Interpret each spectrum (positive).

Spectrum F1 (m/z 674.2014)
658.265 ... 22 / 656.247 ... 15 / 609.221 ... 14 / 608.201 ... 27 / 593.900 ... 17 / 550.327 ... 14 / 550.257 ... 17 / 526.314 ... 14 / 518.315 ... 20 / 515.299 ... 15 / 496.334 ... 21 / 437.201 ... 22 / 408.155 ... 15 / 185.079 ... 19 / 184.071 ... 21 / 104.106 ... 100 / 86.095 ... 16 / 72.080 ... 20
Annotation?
Small ions: 104.106 C5H14NO+, 72.080 C4H10N+. No confident formula. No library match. Elutes at 21.5 min.

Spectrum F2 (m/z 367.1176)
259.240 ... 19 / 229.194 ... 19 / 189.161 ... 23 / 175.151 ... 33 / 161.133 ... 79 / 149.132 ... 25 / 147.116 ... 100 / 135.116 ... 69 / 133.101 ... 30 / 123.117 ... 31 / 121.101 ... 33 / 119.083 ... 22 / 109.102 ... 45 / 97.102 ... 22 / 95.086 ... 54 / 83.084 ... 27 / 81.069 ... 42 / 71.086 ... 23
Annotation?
Formula candidates: C21H19O6+, score 0.69. If C21H19O6+: main product ions: 133.101 C10H13+, 121.101 C9H13+, 95.086 C7H11+, 81.069 C6H9+, 71.086 C5H11+. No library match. Elutes at 21.5 min.

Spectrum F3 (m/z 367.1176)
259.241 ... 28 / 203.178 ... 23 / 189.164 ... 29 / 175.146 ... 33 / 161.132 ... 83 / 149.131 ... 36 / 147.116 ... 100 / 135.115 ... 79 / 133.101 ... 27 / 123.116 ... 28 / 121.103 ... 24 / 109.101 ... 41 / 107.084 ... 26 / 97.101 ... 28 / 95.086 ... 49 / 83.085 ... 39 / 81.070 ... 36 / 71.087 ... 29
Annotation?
Small ions: 161.132 C12H17+, 147.116 C11H15+, 133.101 C10H13+, 123.116 C9H15+, 109.101 C8H13+, 107.084 C8H11+, 97.101 C7H13+, 95.086 C7H11+, 83.085 C6H11+, 81.070 C6H9+. No confident formula. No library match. Elutes at 21.6 min.

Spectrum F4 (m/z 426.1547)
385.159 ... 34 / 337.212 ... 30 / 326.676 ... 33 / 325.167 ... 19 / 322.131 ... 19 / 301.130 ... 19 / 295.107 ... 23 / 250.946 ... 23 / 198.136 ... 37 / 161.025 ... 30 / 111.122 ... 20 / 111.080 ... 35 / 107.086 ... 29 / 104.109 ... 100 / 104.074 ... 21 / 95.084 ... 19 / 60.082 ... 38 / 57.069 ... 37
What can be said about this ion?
Small ions: 107.086 C8H11+. No confident formula. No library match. Elutes at 21.6 min.

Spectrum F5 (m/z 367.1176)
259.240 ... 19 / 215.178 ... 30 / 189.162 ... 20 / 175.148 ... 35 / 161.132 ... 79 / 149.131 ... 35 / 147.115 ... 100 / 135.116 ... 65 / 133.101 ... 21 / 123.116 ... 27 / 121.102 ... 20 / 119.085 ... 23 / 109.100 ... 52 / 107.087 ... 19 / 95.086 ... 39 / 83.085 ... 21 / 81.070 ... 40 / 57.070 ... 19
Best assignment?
Small ions: 161.132 C12H17+, 149.131 C11H17+, 135.116 C10H15+, 133.101 C10H13+, 123.116 C9H15+, 119.085 C9H11+, 109.100 C8H13+, 95.086 C7H11+, 83.085 C6H11+, 81.070 C6H9+, 57.070 C4H9+. No confident formula. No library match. Elutes at 21.6 min.

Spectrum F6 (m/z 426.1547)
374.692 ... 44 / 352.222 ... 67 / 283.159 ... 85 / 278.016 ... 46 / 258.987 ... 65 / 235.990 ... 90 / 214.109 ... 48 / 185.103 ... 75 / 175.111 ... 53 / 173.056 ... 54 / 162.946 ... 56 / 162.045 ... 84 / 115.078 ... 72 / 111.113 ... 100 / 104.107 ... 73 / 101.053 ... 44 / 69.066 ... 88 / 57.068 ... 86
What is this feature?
Small ions: 104.107 C5H14NO+. No confident formula. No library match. Elutes at 21.7 min.

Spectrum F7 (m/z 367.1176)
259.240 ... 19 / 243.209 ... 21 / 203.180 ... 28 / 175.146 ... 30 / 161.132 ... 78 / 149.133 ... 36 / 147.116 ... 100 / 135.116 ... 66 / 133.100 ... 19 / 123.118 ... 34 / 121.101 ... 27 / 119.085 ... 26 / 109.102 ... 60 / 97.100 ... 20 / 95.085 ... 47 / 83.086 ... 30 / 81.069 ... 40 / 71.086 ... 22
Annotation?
Formula candidates: C21H19O6+, score 0.69. The first would be C21H18O6 as [M+H]+. If C21H19O6+: main product ions: 133.100 C10H13+, 121.101 C9H13+, 119.085 C9H11+, 95.085 C7H11+, 83.086 C6H11+, 81.069 C6H9+, 71.086 C5H11+. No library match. Elutes at 21.7 min.

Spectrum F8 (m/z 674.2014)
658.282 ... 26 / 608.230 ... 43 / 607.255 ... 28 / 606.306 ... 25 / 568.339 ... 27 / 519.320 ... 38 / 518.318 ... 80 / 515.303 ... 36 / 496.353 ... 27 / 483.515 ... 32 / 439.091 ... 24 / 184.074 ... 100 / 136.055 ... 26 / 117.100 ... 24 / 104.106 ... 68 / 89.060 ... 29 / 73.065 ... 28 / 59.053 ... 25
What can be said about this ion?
Small ions: 89.060 C4H9O2+, 73.065 C4H9O+. No confident formula. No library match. Elutes at 21.7 min.

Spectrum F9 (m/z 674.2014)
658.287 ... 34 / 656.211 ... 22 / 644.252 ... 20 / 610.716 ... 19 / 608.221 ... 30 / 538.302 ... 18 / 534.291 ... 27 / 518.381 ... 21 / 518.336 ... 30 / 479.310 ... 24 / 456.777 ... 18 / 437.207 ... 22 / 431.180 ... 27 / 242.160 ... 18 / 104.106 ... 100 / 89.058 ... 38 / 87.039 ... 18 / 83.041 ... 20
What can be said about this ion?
Small ions: 104.106 C5H14NO+. No confident formula. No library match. Elutes at 21.8 min.

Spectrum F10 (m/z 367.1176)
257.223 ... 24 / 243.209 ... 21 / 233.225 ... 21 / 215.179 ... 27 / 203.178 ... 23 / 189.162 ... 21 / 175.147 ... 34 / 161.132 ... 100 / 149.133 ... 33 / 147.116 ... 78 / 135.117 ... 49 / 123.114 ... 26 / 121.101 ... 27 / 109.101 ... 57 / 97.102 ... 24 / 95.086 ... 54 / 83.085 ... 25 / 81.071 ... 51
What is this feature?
Formula candidates: C21H19O6+, score 0.63. If C21H19O6+: peaks explained: 121.101 C9H13+, 95.086 C7H11+, 83.085 C6H11+, 81.071 C6H9+. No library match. Elutes at 21.8 min.

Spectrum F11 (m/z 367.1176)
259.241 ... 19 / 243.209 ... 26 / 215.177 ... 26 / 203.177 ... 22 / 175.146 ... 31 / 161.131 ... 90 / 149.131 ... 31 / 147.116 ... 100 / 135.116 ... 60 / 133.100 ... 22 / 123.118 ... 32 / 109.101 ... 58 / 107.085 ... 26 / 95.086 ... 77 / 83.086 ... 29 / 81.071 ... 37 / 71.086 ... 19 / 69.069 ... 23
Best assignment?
Small ions: 147.116 C11H15+, 135.116 C10H15+, 109.101 C8H13+, 107.085 C8H11+, 95.086 C7H11+, 83.086 C6H11+, 71.086 C5H11+, 69.069 C5H9+. No confident formula. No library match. Elutes at 21.9 min.

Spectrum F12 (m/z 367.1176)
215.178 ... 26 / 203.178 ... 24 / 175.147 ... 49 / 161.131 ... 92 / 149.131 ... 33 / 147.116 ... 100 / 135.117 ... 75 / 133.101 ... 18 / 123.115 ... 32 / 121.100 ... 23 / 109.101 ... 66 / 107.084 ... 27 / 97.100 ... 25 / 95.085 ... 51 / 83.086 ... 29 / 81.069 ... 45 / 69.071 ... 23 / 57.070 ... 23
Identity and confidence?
Formula candidates: C21H19O6+, score 0.59; C22H23OS2+, score 0.16. If C21H19O6+: fragment formulas: 133.101 C10H13+, 121.100 C9H13+, 95.085 C7H11+, 83.086 C6H11+, 81.069 C6H9+, 69.071 C5H9+, 57.070 C4H9+. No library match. Elutes at 21.9 min.

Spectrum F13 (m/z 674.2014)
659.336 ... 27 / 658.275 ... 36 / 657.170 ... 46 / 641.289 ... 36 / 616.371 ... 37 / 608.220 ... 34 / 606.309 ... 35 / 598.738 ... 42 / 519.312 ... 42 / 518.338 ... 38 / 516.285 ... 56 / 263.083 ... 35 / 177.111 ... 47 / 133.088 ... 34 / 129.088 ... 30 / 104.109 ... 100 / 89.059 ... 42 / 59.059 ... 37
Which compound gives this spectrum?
Losses from the precursor: NH3 to 657.170. Small ions: 89.059 C4H9O2+. No confident formula. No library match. Elutes at 21.9 min.

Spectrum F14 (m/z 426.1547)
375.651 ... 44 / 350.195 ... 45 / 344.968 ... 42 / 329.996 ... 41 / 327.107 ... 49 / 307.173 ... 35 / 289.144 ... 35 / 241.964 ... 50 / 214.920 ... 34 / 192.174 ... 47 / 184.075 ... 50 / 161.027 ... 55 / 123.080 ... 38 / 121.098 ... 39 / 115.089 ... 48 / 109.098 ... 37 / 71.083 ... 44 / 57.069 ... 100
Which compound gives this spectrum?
Small ions: 123.080 C8H11O+, 57.069 C4H9+. No confident formula. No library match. Elutes at 22.0 min.

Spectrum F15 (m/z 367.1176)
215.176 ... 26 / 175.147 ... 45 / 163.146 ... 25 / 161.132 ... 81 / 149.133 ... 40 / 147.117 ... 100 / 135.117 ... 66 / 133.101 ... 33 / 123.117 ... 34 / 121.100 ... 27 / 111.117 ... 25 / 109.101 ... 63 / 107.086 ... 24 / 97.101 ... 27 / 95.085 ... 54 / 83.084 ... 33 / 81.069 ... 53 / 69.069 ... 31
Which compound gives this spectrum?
Formula candidates: C21H19O6+, score 0.70; C13H23N2O8S+, score 0.15. If C21H19O6+: fragments: 133.101 C10H13+, 121.100 C9H13+, 107.086 C8H11+, 95.085 C7H11+, 83.084 C6H11+, 81.069 C6H9+, 69.069 C5H9+. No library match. Elutes at 22.0 min.

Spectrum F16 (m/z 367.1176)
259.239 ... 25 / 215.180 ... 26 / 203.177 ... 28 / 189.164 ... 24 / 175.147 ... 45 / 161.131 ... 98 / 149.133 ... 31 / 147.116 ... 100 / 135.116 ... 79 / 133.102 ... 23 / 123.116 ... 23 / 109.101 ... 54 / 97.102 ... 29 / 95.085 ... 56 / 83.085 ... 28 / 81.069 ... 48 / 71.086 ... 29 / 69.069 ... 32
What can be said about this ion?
Formula candidates: C21H19O6+, score 0.61; C22H23OS2+, score 0.17. If C21H19O6+: peaks explained: 133.102 C10H13+, 95.085 C7H11+, 83.085 C6H11+, 81.069 C6H9+, 71.086 C5H11+, 69.069 C5H9+. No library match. Elutes at 22.0 min.

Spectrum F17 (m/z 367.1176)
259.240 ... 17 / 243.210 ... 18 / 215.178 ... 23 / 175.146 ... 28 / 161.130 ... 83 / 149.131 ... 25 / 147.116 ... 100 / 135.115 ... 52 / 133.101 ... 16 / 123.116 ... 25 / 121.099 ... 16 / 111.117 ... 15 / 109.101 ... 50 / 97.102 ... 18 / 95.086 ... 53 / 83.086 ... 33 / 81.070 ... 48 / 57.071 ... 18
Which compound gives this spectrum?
Small ions: 147.116 C11H15+, 133.101 C10H13+, 123.116 C9H15+, 111.117 C8H15+, 109.101 C8H13+, 95.086 C7H11+, 83.086 C6H11+, 81.070 C6H9+, 57.071 C4H9+. No confident formula. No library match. Elutes at 22.1 min.

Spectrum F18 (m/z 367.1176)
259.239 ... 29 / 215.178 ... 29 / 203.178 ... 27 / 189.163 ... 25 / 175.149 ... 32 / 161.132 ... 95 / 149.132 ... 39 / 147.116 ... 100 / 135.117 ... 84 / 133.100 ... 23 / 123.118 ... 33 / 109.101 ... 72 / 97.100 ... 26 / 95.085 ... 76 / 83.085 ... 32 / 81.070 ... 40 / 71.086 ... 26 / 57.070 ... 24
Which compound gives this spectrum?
Formula candidates: C21H19O6+, score 0.66; C22H23OS2+, score 0.13. If C21H19O6+: peaks explained: 95.085 C7H11+, 83.085 C6H11+, 81.070 C6H9+, 71.086 C5H11+, 57.070 C4H9+. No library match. Elutes at 22.1 min.

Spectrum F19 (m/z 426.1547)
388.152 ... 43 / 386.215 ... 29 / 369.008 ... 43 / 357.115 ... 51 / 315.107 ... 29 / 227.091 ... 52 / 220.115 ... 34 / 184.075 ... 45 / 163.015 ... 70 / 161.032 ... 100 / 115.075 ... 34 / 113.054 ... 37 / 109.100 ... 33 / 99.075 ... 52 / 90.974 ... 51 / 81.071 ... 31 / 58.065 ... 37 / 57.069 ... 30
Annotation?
Small ions: 58.065 C3H8N+, 57.069 C4H9+. No confident formula. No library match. Elutes at 22.2 min.

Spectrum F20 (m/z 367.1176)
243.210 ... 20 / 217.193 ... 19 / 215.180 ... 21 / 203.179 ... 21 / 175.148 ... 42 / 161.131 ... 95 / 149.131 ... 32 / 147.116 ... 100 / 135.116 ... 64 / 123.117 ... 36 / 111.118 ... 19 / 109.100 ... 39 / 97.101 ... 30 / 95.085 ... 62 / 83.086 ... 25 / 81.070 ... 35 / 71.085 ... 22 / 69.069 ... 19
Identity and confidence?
Small ions: 147.116 C11H15+, 135.116 C10H15+, 123.117 C9H15+, 109.100 C8H13+, 97.101 C7H13+, 95.085 C7H11+, 83.086 C6H11+, 81.070 C6H9+, 71.085 C5H11+, 69.069 C5H9+. No confident formula. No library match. Elutes at 22.2 min.

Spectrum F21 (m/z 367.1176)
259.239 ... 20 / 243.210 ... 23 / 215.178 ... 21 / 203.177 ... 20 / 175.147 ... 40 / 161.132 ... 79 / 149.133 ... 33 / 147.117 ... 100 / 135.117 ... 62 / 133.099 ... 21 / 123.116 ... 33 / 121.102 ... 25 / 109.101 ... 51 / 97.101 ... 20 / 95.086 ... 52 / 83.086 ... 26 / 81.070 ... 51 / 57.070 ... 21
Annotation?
Formula candidates: C21H19O6+, score 0.69. If C21H19O6+: assigned ions: 95.086 C7H11+, 83.086 C6H11+, 81.070 C6H9+, 57.070 C4H9+. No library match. Elutes at 22.3 min.

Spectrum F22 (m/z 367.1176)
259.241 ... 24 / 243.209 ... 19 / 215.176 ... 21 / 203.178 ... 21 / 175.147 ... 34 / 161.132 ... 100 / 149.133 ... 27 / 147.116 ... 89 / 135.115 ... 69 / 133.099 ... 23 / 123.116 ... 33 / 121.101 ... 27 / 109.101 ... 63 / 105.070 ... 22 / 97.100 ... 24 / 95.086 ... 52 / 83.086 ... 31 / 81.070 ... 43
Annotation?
Small ions: 161.132 C12H17+, 149.133 C11H17+, 147.116 C11H15+, 123.116 C9H15+, 121.101 C9H13+, 109.101 C8H13+, 105.070 C8H9+, 97.100 C7H13+, 95.086 C7H11+, 83.086 C6H11+, 81.070 C6H9+. No confident formula. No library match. Elutes at 22.4 min.

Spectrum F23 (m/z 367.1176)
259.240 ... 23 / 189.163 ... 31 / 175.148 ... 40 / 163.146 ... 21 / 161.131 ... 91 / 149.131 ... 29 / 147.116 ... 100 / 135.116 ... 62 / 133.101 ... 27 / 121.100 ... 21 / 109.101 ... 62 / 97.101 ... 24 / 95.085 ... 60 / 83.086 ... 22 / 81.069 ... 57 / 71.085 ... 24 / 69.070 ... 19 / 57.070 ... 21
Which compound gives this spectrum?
Formula candidates: C21H19O6+, score 0.67. If C21H19O6+: fragment formulas: 133.101 C10H13+, 121.100 C9H13+, 95.085 C7H11+, 83.086 C6H11+, 81.069 C6H9+, 71.085 C5H11+, 69.070 C5H9+, 57.070 C4H9+. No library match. Elutes at 22.4 min.

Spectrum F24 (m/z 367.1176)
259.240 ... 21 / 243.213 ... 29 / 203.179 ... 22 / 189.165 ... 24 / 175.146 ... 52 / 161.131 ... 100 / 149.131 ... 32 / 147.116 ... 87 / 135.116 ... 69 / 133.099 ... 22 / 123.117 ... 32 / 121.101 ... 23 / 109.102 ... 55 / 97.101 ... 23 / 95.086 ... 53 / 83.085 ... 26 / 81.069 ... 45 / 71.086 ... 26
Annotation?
Small ions: 161.131 C12H17+, 147.116 C11H15+, 135.116 C10H15+, 123.117 C9H15+, 121.101 C9H13+, 97.101 C7H13+, 95.086 C7H11+, 83.085 C6H11+, 81.069 C6H9+, 71.086 C5H11+. No confident formula. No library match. Elutes at 22.5 min.

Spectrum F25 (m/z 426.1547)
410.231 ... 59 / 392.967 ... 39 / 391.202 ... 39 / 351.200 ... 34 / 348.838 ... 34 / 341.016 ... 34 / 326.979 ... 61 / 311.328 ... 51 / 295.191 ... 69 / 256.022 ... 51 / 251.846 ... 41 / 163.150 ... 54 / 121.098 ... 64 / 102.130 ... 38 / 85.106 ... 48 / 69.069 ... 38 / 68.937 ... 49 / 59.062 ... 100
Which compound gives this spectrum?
Small ions: 69.069 C5H9+. No confident formula. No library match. Elutes at 22.5 min.

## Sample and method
Organism: Homo sapiens
Instrument: 6520 Quadrupole Time-of-Flight LC/MS
Preparation in this study: Curcumin incubated with human liver microsomes in vitro; analysed by LC-QTOF MS on an Agilent 6520.
Study design: In vitro metabolism of curcumin by human liver microsomes, analysed by LC-MS to detect curcumin metabolites.
Material: human liver microsomes
Treatment: curcumin
Setting: in vitro incubation
Study: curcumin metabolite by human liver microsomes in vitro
Tags: curcumin, metabolite
Repository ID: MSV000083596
